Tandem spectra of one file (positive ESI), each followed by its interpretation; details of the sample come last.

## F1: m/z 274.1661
#1 274.1663(100) [precursor]
#2 136.0618(29) [C5H6N5+]
#3 139.1119(11) [C9H15O+]
#4 214.1441(6)
#5 98.0601(4) [C5H8NO+]
#6 140.1068(4) [C8H14NO+]
#7 74.0604(4) [C3H8NO+]
#8 200.1285(3)
#9 182.1172(3)
#10 156.1381(3)
#11 224.1643(3)
#12 118.0862(3)
#13 87.0442(3)
#14 144.1019(3)
-> Likely formula C14H19N5O ([M+H]+, ion C14H20N5O+). This scan alone may not settle the call. Estimated probability 0.84. Eluted at 3.2 min.

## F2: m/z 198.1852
#1 198.1851(100) [precursor]
#2 130.1227(51) [C7H16NO+ (C5H8 lost)]
#3 69.0702(34) [C5H9+]
#4 156.1102(22)
#5 180.1740(17) [C12H22N+ (H2O lost)]
#6 86.0965(14) [C5H12N+]
#7 71.0130(14)
#8 180.1097(12)
#9 95.0854(10) [C7H11+]
#10 91.0542(7) [C7H7+]
#11 60.0812(7) [C3H10N+]
#12 110.1043(7)
#13 155.1069(5)
#14 95.0605(5)
-> Likely formula C12H23NO ([M+H]+, ion C12H24NO+). Estimated probability 0.82. Eluted at 3.2 min.

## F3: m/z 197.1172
#1 197.1171(100) [precursor]
#2 133.1011(98)
#3 179.1066(73) [C11H15O2+ (H2O lost)]
#4 155.1065(53) [C9H15O2+ (C2H2O lost)]
#5 151.1118(47) [C10H15O+ (CH2O2 lost)]
#6 109.1012(43) [C8H13+ (C3H4O3 lost)]
#7 161.0960(43) [C11H13O+ (2 H2O lost)]
#8 107.0854(41) [C8H11+ (C3H6O3 lost)]
#9 91.0542(39) [C7H7+]
#10 105.0700(32) [C8H9+ (C3H8O3 lost)]
#11 71.0130(30) [C3H3O2+]
#12 135.1167(28)
#13 67.0546(26) [C5H7+]
#14 81.0701(26) [C6H9+]
-> [M+H]+ of C11H16O3; best candidate, uncertain: Loliolide, CC1(C)CC(O)CC2(C)OC(=O)C=C12. Estimated probability 0.52. Eluted at 3.2 min.
Chance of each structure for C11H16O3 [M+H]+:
Loliolide, CC1(C)CC(O)CC2(C)OC(=O)C=C12: 52%
2-acetyl-4,4,6-trimethylcyclohexane-1,3-dione, CC(=O)C1C(=O)C(C)CC(C)(C)C1=O: 3%
other: 45%

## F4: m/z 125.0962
#1 125.0960(100) [precursor]
#2 55.0547(89) [C4H7+ (C4H6O lost)]
#3 97.1011(45) [C7H13+ (CO lost)]
#4 81.0700(45) [C6H9+ (C2H4O lost)]
#5 79.0544(24) [C6H7+ (C2H6O lost)]
#6 69.0702(23) [C5H9+ (C3H4O lost)]
#7 107.0855(22) [C8H11+ (H2O lost)]
#8 67.0545(18) [C5H7+ (C3H6O lost)]
#9 55.0183(14) [C3H3O+ (C5H10 lost)]
#10 83.0856(11) [C6H11+ (C2H2O lost)]
#11 83.0492(10) [C5H7O+ (C3H6 lost)]
#12 69.0338(5) [C4H5O+ (C4H8 lost)]
#13 91.0542(4) [C7H7+ (CH6O lost)]
#14 57.0339(3)
-> Likely formula C8H12O ([M+H]+, ion C8H13O+). Estimated probability 0.79. Eluted at 3.3 min.

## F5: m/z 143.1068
#1 97.1012(100) [C7H13+ (CH2O2 lost)]
#2 55.0548(91) [C4H7+ (C4H8O2 lost)]
#3 83.0857(74) [C6H11+ (C2H4O2 lost)]
#4 125.0961(32) [C8H13O+ (H2O lost)]
#5 107.0856(14) [C8H11+ (2 H2O lost)]
#6 81.0700(12) [C6H9+ (C2H6O2 lost)]
#7 69.0702(12) [C5H9+ (C3H6O2 lost)]
#8 69.0339(9) [C4H5O+ (C4H10O lost)]
#9 55.0184(7) [C3H3O+ (C5H12O lost)]
#10 56.9653(7)
#11 79.0545(7) [C6H7+ (C2H8O2 lost)]
#12 143.1068(6) [precursor]
#13 67.0546(6) [C5H7+ (C3H8O2 lost)]
#14 120.0236(5)
-> [M+H]+ of C8H14O2; a weak lead is gamma-Octanolactone, CCCCC1CCC(=O)O1 or something close to it. Likely class: Lactones. Estimated probability 0.66. Eluted at 3.3 min.
Chance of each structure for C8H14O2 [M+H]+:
gamma-Octanolactone, CCCCC1CCC(=O)O1: 25%
CCCC1CCCC(=O)O1: 17%
other: 58%

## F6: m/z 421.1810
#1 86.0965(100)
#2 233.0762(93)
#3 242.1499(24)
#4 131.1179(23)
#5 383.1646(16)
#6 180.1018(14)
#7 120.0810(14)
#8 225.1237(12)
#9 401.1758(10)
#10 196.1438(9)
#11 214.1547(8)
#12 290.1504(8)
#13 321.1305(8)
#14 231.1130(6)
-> Low-mass fragments fit 131.1179 C6H15N2O+, 120.0810 C8H10N+, 86.0965 C5H12N+. No formula scored well. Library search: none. Eluted at 3.3 min.

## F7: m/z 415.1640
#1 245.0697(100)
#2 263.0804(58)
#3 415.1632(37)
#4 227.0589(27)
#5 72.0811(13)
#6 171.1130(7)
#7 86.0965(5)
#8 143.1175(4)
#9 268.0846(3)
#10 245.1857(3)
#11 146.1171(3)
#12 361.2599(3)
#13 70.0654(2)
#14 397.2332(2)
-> Low-mass fragments fit 171.1130 C8H15N2O2+, 86.0965 C5H12N+, 72.0811 C4H10N+. Ranked ion formulas (unconfirmed): C17H27N4O6S+ 0.08. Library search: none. Eluted at 3.3 min.

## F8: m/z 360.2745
#1 187.1441(100)
#2 86.0965(83)
#3 342.2642(56) [C19H36NO4+ (H2O lost)]
#4 284.2221(54) [C16H30NO3+ (C3H8O2 lost)]
#5 146.1176(43)
#6 215.1391(28)
#7 153.1275(21) [C10H17O+]
#8 172.1333(18) [C9H18NO2+]
#9 101.0710(15)
#10 324.2529(15) [C19H34NO3+ (2 H2O lost)]
#11 252.1957(14)
#12 142.1227(14)
#13 95.0856(13) [C7H11+]
#14 74.0603(10)
-> Tentative composition C19H38NO5+. The call may need more than this one scan. Estimated probability 0.53. Eluted at 3.3 min.

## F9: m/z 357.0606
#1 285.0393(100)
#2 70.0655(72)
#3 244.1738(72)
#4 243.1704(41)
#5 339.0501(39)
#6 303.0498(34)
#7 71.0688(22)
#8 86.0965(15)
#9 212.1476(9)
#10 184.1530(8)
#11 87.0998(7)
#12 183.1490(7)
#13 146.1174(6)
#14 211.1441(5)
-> Mass differences fit H2O to 339.0501. Low-mass fragments fit 146.1174 C7H16NO2+, 86.0965 C5H12N+, 70.0655 C4H8N+. No formula scored well. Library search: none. Eluted at 3.3 min.

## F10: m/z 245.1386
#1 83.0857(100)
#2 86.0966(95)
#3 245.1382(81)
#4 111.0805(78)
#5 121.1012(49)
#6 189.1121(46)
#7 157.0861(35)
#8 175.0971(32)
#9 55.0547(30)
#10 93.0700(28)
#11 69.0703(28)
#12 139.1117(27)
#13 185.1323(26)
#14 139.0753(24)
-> Mass differences fit C6H10O5 to 83.0857. Low-mass fragments fit 157.0861 C8H13O3+, 139.1117 C9H15O+, 139.0753 C8H11O2+, 111.0805 C7H11O+, 93.0700 C7H9+, 86.0966 C5H12N+, 83.0857 C6H11+, 69.0703 C5H9+. No formula scored well. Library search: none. Eluted at 3.4 min.

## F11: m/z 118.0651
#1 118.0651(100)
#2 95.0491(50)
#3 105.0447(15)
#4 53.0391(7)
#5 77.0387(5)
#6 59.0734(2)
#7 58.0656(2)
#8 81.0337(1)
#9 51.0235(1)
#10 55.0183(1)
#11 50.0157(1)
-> Tentative composition C8H8N+. Eluted at 3.4 min.

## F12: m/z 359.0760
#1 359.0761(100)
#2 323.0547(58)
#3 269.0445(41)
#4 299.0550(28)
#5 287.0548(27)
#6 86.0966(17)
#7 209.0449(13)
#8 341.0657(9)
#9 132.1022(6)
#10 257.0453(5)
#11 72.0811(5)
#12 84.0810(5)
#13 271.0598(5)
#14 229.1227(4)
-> Mass differences fit H2O to 341.0657, 2 H2O to 323.0547, C2H4O2 to 299.0550. Low-mass fragments fit 132.1022 C6H14NO2+, 86.0966 C5H12N+, 84.0810 C5H10N+, 72.0811 C4H10N+. No formula scored well. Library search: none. Eluted at 3.5 min.

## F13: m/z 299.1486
#1 133.1012(100)
#2 299.1474(97) [precursor]
#3 161.0962(70) [C11H13O+]
#4 201.0545(63) [C12H9O3+ (C3H14O3 lost)]
#5 271.0601(60)
#6 225.1121(46) [C12H17O4+ (C3H6O2 lost)]
#7 151.1117(39) [C10H15O+]
#8 179.1064(37) [C11H15O2+]
#9 189.0911(37) [C12H13O2+]
#10 91.0542(34) [C7H7+]
#11 99.0076(32) [C4H3O3+]
#12 243.0654(31)
#13 83.0857(27) [C6H11+]
#14 81.0701(27) [C6H9+]
-> Likely formula C15H22O6 ([M+H]+, ion C15H23O6+). This scan alone may not settle the call. Estimated probability 0.75. Eluted at 3.5 min.

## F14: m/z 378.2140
#1 136.0618(100) [C5H6N5+]
#2 378.2125(50) [precursor]
#3 160.0617(11) [C7H6N5+]
#4 193.1223(10) [C12H17O2+]
#5 120.0807(8) [C8H10N+]
#6 81.0336(5) [C5H5O+]
#7 219.1496(4) [C13H19N2O+]
#8 72.0811(4) [C4H10N+]
#9 178.0723(4)
#10 83.0857(2)
#11 360.2028(2)
#12 147.1165(1)
#13 225.1481(1)
#14 95.0489(1)
-> Tentative composition C18H28N5O4+. Estimated probability 0.70. Eluted at 3.5 min.
Chance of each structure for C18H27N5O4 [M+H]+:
COC(=O)CCCCCCCC1OC(n2cnc3c(N)ncnc32)CC1O (in silico): 13%
other: 87%

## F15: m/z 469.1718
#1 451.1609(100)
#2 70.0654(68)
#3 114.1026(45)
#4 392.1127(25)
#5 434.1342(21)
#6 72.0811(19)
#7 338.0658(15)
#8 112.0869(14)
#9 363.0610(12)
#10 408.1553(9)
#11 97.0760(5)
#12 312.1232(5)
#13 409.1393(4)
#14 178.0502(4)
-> Mass differences fit H2O to 451.1609, H2O + NH3 to 434.1342. Ranked ion formulas (unconfirmed): C23H25N4O7+ 0.70. If right, neutral C23H24N4O7, [M+H]+. Under C23H25N4O7+: main product ions: 451.1609 C23H23N4O6+, 434.1342 C23H20N3O6+, 409.1393 C22H21N2O6+, 408.1553 C22H22N3O5+, 392.1127 C22H18NO6+, 338.0658 C18H12NO6+, 312.1232 C18H18NO4+, 178.0502 C9H8NO3+, 114.1026 C5H12N3+, 112.0869 C5H10N3+, 97.0760 C5H9N2+, 72.0811 C4H10N+, 70.0654 C4H8N+. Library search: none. Eluted at 3.6 min.

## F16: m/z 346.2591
#1 60.0448(100) [C2H6NO+]
#2 130.1227(77) [C7H16NO+]
#3 346.2587(19) [precursor]
#4 142.1226(15) [C8H16NO+]
#5 328.2482(14) [C18H34NO4+ (H2O lost)]
#6 211.1328(13)
#7 173.1172(12) [C9H17O3+]
#8 196.1331(12)
#9 160.1332(10) [C8H18NO2+]
#10 95.0855(8) [C7H11+]
#11 99.0804(8) [C6H11O+]
#12 293.2111(7) [C18H29O3+ (2 H2O + NH3 lost)]
#13 214.1436(6) [C11H20NO3+]
#14 154.1225(6) [C9H16NO+]
-> Likely formula C18H35NO5 ([M+H]+, ion C18H36NO5+). This scan alone may not settle the call. Estimated probability 0.87. Eluted at 3.7 min.
Chance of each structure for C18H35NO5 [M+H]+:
Broussonetine D, O=C(CCCCO)CCCCCCCCC1NC(CO)C(O)C1O: 7%
Broussonetine C, O=C(CCCO)CCCCCCCCCC1NC(CO)C(O)C1O: 6%
other: 87%

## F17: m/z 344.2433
#1 60.0449(100) [C2H6NO+]
#2 344.2435(63) [precursor]
#3 85.0649(56) [C5H9O+]
#4 244.1545(52) [C12H22NO4+]
#5 128.1069(48) [C7H14NO+]
#6 226.1438(35) [C12H20NO3+]
#7 57.0704(34) [C4H9+]
#8 208.1330(34)
#9 291.1956(31) [C18H27O3+ (2 H2O + NH3 lost)]
#10 154.1226(27) [C9H16NO+]
#11 153.0909(26) [C9H13O2+]
#12 141.0910(24) [C8H13O2+]
#13 172.1330(24) [C9H18NO2+]
#14 158.1176(23) [C8H16NO2+]
-> Tentative composition C18H34NO5+. Estimated probability 0.78. Eluted at 3.7 min.

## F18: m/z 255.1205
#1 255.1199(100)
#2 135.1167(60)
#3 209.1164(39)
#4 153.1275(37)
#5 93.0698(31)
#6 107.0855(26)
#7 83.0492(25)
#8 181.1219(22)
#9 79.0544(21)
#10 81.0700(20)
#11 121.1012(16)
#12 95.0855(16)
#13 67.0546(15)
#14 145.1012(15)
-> Low-mass fragments fit 153.1275 C10H17O+, 145.1012 C11H13+, 95.0855 C7H11+, 93.0698 C7H9+, 83.0492 C5H7O+, 81.0700 C6H9+, 79.0544 C6H7+, 67.0546 C5H7+. No formula scored well. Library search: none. Eluted at 3.8 min.

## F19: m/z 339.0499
#1 285.0392(100) [C15H9O6+ (C3H2O lost)]
#2 303.0498(32)
#3 339.0499(20) [precursor]
#4 86.0965(3)
#5 201.0545(1)
#6 301.0328(1)
#7 81.0700(1)
-> Tentative composition C18H11O7+. Estimated probability 0.89. Eluted at 3.8 min.

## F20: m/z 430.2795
#1 146.0811(100) [C6H12NO3+]
#2 430.2784(76) [precursor]
#3 288.1803(65) [C14H26NO5+]
#4 271.2095(43)
#5 128.0705(42) [C6H10NO2+]
#6 98.0600(34) [C5H8NO+]
#7 252.1592(29) [C14H22NO3+]
#8 198.1487(28) [C11H20NO2+]
#9 216.1597(28) [C11H22NO3+]
#10 236.1488(27) [C10H22NO5+]
#11 87.0441(25) [C4H7O2+]
#12 86.0600(22) [C4H8NO+]
#13 184.1331(18) [C10H18NO2+]
#14 358.2212(17)
-> Tentative composition C22H40NO7+. This scan alone may not settle the call. Estimated probability 0.78. Eluted at 3.8 min.

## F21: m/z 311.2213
#1 257.0443(100)
#2 293.2110(25) [C18H29O3+ (H2O lost)]
#3 275.0548(20)
#4 139.1116(18) [C9H15O+]
#5 67.0546(15) [C5H7+]
#6 109.1011(15) [C8H13+]
#7 275.1999(14) [C18H27O2+ (2 H2O lost)]
#8 95.0854(13) [C7H11+]
#9 83.0856(12) [C6H11+]
#10 93.0699(12) [C7H9+]
#11 81.0700(11) [C6H9+]
#12 99.0804(10) [C6H11O+]
#13 151.1118(9) [C10H15O+]
#14 71.0857(9) [C5H11+]
-> Ion formula C18H31O4+; adduct and structure open. Estimated probability 1.00. Eluted at 3.8 min.

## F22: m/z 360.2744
#1 74.0603(100) [C3H8NO+]
#2 246.1698(24) [C12H24NO4+]
#3 360.2743(17) [precursor]
#4 174.1487(12) [C9H20NO2+]
#5 173.1171(8) [C9H17O3+]
#6 59.0370(6)
#7 155.1065(3)
#8 109.1013(2)
#9 130.1225(2)
#10 342.2668(2)
#11 228.1588(1)
#12 156.1386(1)
#13 95.0855(1)
-> Ion formula C19H38NO5+; adduct and structure open. This scan alone may not settle the call. Estimated probability 0.92. Eluted at 3.9 min.

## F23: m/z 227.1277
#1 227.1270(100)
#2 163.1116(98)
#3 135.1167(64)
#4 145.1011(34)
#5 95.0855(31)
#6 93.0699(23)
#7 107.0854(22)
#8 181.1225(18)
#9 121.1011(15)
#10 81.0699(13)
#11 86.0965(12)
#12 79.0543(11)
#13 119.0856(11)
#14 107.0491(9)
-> Mass differences fit CH2O2 to 181.1225, CH2O2 + H2O to 163.1116, C5H8O4 to 95.0855, C6H10O4 to 81.0699. Low-mass fragments fit 163.1116 C11H15O+, 119.0856 C9H11+, 107.0854 C8H11+, 107.0491 C7H7O+, 95.0855 C7H11+, 93.0699 C7H9+, 86.0965 C5H12N+, 81.0699 C6H9+, 79.0543 C6H7+. No formula scored well. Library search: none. Eluted at 3.9 min.

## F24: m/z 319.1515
#1 319.1522(100) [precursor]
#2 221.0783(14) [C10H14NaO4+ (C6H10O lost)]
#3 301.1438(7)
#4 301.1785(3)
#5 135.0804(2) [C9H11O+]
#6 93.0699(2) [C7H9+]
#7 185.1326(2) [C14H17+]
#8 81.0700(2) [C6H9+]
#9 193.0474(2) [C8H10NaO4+]
#10 119.0854(2) [C9H11+]
#11 195.0631(1) [C8H12NaO4+]
#12 145.1013(1) [C11H13+]
#13 227.1436(1) [C16H19O+ (H5NaO4 lost)]
#14 177.1266(1) [C12H17O+]
-> Tentative composition C16H24NaO5+. Estimated probability 0.53. Eluted at 3.9 min.

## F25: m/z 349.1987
#1 349.1987(100) [precursor]
#2 157.1012(24) [C12H13+]
#3 81.0699(7) [C6H9+]
#4 145.1009(6) [C11H13+]
#5 275.2006(6) [C18H27O2+ (H3NaO3 lost)]
#6 107.0855(6) [C8H11+]
#7 257.1904(5) [C18H25O+ (H5NaO4 lost)]
#8 119.0856(5) [C9H11+]
#9 95.0854(5) [C7H11+]
#10 147.1166(5)
#11 93.0699(5) [C7H9+]
#12 105.0697(5) [C8H9+]
#13 133.1012(5)
#14 159.1167(4) [C12H15+]
-> Tentative composition C18H30NaO5+. Estimated probability 0.53. Eluted at 4.0 min.

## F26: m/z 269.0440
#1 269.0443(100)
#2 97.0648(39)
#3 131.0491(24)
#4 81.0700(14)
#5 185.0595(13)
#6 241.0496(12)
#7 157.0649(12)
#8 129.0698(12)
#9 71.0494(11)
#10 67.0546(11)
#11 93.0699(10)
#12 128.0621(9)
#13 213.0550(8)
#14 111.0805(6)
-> Mass differences fit CO to 241.0496. Ranked ion formulas (unconfirmed): C15H9O5+ 0.73. If right, neutral C15H8O5, [M+H]+. Under C15H9O5+: peaks explained: 241.0496 C14H9O4+, 213.0550 C13H9O3+, 185.0595 C12H9O2+. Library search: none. Eluted at 4.0 min.

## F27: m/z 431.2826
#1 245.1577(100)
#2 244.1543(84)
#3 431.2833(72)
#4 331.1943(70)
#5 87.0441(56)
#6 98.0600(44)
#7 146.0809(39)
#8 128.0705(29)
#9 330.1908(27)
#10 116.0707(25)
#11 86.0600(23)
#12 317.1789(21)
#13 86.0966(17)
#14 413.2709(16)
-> Mass differences fit H2O to 413.2709. Low-mass fragments fit 146.0809 C6H12NO3+, 128.0705 C6H10NO2+, 116.0707 C5H10NO2+, 98.0600 C5H8NO+, 87.0441 C4H7O2+, 86.0966 C5H12N+, 86.0600 C4H8NO+. No formula scored well. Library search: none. Eluted at 4.0 min.

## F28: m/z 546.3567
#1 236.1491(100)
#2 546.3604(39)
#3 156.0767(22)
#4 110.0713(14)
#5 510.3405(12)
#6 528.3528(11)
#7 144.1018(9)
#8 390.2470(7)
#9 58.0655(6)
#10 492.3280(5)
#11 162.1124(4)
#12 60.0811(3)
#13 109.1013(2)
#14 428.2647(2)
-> Low-mass fragments fit 156.0767 C6H10N3O2+, 144.1018 C7H14NO2+, 110.0713 C5H8N3+, 58.0655 C3H8N+. No formula scored well. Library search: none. Eluted at 4.0 min.

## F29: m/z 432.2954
#1 146.0811(100) [C6H12NO3+]
#2 128.0706(27) [C6H10NO2+]
#3 432.2958(22) [precursor]
#4 246.1700(15) [C12H24NO4+]
#5 87.0441(9) [C4H7O2+]
#6 318.1903(9) [C15H28NO6+]
#7 60.0448(7) [C2H6NO+]
#8 86.0601(5) [C4H8NO+]
#9 98.0601(3)
#10 116.0706(3)
#11 104.0707(2)
#12 74.0603(2)
#13 100.0756(2)
#14 228.1591(2)
-> Tentative composition C22H42NO7+. This scan alone may not settle the call. Estimated probability 0.74. Eluted at 4.1 min.

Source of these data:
Source given for the study: environmental samples
MS platform: Q Exactive
Sample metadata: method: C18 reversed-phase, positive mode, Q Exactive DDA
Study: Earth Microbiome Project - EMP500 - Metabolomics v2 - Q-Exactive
